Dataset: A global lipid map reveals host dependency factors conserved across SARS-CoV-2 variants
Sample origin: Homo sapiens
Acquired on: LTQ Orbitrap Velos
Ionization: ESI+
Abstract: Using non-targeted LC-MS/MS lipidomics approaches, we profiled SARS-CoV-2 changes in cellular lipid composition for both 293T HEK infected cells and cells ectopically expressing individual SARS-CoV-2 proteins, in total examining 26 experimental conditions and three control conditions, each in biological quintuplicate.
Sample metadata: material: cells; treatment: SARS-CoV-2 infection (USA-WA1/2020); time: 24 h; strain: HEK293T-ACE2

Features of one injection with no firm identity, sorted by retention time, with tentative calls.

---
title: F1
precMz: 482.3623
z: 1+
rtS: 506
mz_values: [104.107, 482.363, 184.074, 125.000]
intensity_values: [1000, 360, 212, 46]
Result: Likely the lipid LPC O-16:0 (C24H52NO6P, [M+H]+). (p = 0.84).
Peak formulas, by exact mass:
- 482.363: C24H53NO6P+ (precursor)
- 184.074: C5H15NO4P+
- 125.000: C2H6O4P+
- 104.107: C5H14NO+

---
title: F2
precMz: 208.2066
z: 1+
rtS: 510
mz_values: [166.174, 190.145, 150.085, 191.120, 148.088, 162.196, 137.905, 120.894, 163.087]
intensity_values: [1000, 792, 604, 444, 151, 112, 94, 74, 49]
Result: Ion formula probably C14H26N+. Much of the strong signal is not assigned to this ion.

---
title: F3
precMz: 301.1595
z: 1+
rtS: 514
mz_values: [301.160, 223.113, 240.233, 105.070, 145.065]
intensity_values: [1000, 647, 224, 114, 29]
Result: Ion formula probably C22H21O+. (p = 0.60).
Peak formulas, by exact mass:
- 301.160: C22H21O+ (precursor)
- 223.113: C16H15O+ (C6H6 lost)
- 145.065: C10H9O+ (C12H12 lost)
- 105.070: C8H9+ (C14H12O lost)

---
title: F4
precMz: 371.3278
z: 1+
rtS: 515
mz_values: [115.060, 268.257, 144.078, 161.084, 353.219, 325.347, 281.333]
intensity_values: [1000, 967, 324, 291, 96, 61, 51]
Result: The ion is C21H43N2O3+. This scan alone may not settle the call. Much of the strong signal is not assigned to this ion.

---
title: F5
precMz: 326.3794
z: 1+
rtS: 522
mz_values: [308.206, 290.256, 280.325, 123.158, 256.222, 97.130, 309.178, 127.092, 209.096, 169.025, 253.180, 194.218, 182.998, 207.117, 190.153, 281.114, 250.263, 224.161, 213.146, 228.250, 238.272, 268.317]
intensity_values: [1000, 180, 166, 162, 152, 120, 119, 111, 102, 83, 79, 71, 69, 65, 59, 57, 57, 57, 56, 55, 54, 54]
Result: Ion formula probably C22H48N+. Much of the strong signal is not assigned to this ion.

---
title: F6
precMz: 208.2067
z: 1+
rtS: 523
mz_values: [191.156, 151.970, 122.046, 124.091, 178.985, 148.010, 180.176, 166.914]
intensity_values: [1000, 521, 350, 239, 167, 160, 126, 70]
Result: Likely formula C14H25N ([M+H]+, ion C14H26N+). Much of the strong signal is not assigned to this ion.

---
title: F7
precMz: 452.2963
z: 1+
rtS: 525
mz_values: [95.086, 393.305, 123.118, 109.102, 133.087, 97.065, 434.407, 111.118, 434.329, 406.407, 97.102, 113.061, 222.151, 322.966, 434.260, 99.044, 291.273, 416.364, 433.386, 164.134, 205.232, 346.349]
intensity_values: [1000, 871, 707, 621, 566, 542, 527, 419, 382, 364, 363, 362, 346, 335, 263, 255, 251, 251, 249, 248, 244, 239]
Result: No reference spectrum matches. No formula scored well. Fragments with one fitting formula: 133.087 C6H13O3+, 123.118 C9H15+, 113.061 C6H9O2+, 111.118 C8H15+, 109.102 C8H13+, 99.044 C5H7O2+, 97.102 C7H13+, 97.065 C6H9O+, 95.086 C7H11+.

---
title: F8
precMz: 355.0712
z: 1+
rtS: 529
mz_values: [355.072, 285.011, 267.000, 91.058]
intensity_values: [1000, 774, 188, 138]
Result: Reads as siloxane background ion. (p = 0.95)

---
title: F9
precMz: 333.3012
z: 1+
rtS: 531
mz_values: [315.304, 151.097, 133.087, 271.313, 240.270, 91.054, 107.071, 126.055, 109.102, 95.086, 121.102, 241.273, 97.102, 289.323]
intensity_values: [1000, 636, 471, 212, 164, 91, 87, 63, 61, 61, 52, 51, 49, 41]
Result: The ion is C19H41O4+.

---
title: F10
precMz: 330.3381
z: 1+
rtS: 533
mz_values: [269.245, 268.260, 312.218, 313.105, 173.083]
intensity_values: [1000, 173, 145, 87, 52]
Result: Ion formula probably C20H44NO2+. This scan alone may not settle the call. Much of the strong signal is not assigned to this ion.

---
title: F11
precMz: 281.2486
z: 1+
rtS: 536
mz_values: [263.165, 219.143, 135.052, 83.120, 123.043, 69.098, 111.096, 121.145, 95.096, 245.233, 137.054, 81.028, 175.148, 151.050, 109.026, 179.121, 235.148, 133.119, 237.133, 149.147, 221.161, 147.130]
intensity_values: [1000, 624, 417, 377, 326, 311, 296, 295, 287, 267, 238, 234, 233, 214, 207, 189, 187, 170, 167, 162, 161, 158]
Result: Ion formula probably C18H33O2+. Much of the strong signal is not assigned to this ion.

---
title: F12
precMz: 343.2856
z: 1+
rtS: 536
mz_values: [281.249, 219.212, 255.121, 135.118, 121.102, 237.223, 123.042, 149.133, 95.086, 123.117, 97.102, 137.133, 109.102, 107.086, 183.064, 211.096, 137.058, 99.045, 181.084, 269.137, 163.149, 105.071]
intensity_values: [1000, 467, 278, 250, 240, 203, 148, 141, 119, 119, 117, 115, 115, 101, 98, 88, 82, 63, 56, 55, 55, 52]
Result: [M+H]+ of C20H38O4; a weak lead is 2-(2-hydroxyethoxy)ethyl (Z)-hexadec-9-enoate, CCCCCCC=CCCCCCCCC(=O)OCCOCCO or something close to it. Class: Fatty Acyls. (p = 0.59).
Peak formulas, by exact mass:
- 281.249: C18H33O2+ (C2H6O2 lost)
- 237.223: C16H29O+ (C4H10O3 lost)
- 163.149: C12H19+ (C8H20O4 lost)
- 149.133: C11H17+ (C9H22O4 lost)
- 137.133: C10H17+
- 135.118: C10H15+
- 123.117: C9H15+
- 121.102: C9H13+
- 109.102: C8H13+
- 107.086: C8H11+
- 105.071: C8H9+
- 99.045: C5H7O2+
- 97.102: C7H13+
- 95.086: C7H11+
Ranked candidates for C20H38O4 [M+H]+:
- 59% 2-(2-hydroxyethoxy)ethyl (Z)-hexadec-9-enoate, CCCCCCC=CCCCCCCCC(=O)OCCOCCO
- 41% not listed

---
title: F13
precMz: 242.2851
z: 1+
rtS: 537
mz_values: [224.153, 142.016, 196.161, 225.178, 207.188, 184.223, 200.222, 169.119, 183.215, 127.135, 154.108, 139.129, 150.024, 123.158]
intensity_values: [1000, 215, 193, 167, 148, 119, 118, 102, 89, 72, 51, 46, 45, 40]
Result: Ion formula probably C16H36N+. Much of the strong signal is not assigned to this ion.

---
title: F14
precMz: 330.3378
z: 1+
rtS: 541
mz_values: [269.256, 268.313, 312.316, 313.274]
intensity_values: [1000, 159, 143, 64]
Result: Ion formula probably C20H44NO2+. Much of the strong signal is not assigned to this ion.

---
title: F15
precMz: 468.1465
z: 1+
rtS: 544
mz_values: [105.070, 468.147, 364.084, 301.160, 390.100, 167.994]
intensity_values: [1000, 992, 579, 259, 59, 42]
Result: Ion formula probably C29H26NOS2+. (p = 0.60).
Peak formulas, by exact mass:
- 468.147: C29H26NOS2+ (precursor)
- 390.100: C23H20NOS2+ (C6H6 lost)
- 364.084: C21H18NOS2+ (C8H8 lost)
- 301.160: C22H21O+ (C7H5NS2 lost)
- 167.994: C7H6NS2+
- 105.070: C8H9+

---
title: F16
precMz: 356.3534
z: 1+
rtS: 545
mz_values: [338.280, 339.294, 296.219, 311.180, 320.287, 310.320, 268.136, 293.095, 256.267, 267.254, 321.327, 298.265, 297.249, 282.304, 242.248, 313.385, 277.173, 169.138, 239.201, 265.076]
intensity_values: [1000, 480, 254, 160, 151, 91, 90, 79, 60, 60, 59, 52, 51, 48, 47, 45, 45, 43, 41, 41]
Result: Ion formula probably C22H46NO2+. Much of the strong signal is not assigned to this ion.

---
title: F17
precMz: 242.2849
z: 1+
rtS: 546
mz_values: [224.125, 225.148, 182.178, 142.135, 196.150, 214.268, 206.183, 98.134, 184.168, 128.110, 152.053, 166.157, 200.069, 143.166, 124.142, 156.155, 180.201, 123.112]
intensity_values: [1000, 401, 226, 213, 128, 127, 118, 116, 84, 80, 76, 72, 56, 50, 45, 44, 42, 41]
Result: Ion formula probably C16H36N+. Much of the strong signal is not assigned to this ion.

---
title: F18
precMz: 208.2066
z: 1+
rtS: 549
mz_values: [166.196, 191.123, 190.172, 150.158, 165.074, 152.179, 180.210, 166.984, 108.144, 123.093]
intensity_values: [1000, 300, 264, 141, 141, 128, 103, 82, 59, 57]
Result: Ion formula probably C14H26N+. Much of the strong signal is not assigned to this ion.

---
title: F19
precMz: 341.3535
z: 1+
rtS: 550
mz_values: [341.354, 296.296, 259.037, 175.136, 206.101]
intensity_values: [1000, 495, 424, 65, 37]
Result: [M+H]+ of C21H44N2O; a weak lead is N-[3-(dimethylamino)propyl]hexadecanamide, CCCCCCCCCCCCCCCC(=O)NCCCN(C)C or something close to it. Class: Fatty Acyls. (p = 0.52).
Peak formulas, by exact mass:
- 341.354: C21H45N2O+ (precursor)
- 296.296: C19H38NO+ (C2H7N lost)
Ranked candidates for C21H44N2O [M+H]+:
- 52% N-[3-(dimethylamino)propyl]hexadecanamide, CCCCCCCCCCCCCCCC(=O)NCCCN(C)C
- 48% not listed

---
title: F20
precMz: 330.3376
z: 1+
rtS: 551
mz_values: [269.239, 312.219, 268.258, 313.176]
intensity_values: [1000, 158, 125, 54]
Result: Ion formula probably C20H44NO2+. Much of the strong signal is not assigned to this ion.

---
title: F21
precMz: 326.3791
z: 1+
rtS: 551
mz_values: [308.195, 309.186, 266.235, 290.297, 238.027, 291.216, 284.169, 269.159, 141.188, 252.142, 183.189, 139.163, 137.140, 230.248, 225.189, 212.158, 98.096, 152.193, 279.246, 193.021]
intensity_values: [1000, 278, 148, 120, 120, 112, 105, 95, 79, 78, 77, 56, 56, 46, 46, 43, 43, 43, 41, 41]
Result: Ion formula probably C22H48N+. Much of the strong signal is not assigned to this ion.

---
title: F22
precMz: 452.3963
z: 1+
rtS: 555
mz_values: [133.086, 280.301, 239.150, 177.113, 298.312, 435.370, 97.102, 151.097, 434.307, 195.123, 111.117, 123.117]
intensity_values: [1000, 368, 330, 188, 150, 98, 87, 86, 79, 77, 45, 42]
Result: [M+NH4]+ of C24H50O6; a weak lead is CCCCCCCCCCCCCCOCCOCCOCCOCCOCCO or something close to it. Class: Organooxygen compounds. (p = 0.70).
Peak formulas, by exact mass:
- 435.370: C24H51O6+ (NH3 lost)
- 239.150: C10H23O6+
- 195.123: C8H19O5+
- 151.097: C6H15O4+
- 123.117: C9H15+
- 111.117: C8H15+
- 97.102: C7H13+
Ranked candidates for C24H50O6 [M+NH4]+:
- 70% CCCCCCCCCCCCCCOCCOCCOCCOCCOCCO
- 30% not listed
